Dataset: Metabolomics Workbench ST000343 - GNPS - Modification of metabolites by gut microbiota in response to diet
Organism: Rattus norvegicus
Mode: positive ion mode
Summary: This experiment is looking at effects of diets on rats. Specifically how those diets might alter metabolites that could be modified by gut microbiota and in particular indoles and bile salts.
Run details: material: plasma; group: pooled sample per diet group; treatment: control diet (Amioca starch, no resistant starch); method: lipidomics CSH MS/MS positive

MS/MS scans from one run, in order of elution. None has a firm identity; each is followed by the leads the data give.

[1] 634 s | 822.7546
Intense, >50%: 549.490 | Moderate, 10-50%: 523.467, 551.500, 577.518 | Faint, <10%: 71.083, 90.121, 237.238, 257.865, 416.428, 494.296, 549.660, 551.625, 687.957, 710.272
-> The ion is C51H100NO6+.

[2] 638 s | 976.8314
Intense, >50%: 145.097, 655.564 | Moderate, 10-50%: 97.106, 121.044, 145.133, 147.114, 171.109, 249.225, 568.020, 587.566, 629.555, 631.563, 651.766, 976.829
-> Ion formula probably C63H110NO6+. Some main peaks are unassigned, so the spectrum may be mixed.

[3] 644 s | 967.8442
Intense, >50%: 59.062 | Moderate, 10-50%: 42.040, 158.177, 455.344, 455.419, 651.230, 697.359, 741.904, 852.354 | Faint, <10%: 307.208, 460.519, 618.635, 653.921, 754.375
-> The ion is C61H111N2O6+. Another ion of the same compound would help confirm this. Some main peaks are unassigned, so the spectrum may be mixed.

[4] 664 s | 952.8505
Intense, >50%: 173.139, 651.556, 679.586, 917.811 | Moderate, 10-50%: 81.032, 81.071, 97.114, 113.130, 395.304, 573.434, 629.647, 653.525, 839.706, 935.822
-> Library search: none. No confident formula. Losses from the precursor: NH3 to 935.822, H2O + NH3 to 917.811. Low-mass fragments fit 173.139 C7H17N4O+.

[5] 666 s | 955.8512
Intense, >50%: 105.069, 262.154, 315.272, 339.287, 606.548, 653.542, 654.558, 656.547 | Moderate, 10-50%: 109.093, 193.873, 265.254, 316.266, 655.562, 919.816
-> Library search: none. No confident formula. Low-mass fragments fit 105.069 C8H9+.

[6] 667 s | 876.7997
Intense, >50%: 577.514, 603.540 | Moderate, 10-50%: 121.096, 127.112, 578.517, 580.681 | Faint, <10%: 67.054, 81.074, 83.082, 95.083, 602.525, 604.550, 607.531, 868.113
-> Ion formula probably C55H106NO6+.

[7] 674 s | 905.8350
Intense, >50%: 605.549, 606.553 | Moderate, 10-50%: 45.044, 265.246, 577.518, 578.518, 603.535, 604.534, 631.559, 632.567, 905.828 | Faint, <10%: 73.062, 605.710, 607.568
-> The ion is C57H110NO6+. The selected precursor is its M+1 isotope peak.

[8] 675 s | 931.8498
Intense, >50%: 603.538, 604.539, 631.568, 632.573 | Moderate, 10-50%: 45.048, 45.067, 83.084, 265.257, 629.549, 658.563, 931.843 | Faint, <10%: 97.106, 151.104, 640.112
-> Ion formula probably C63H111O4+.
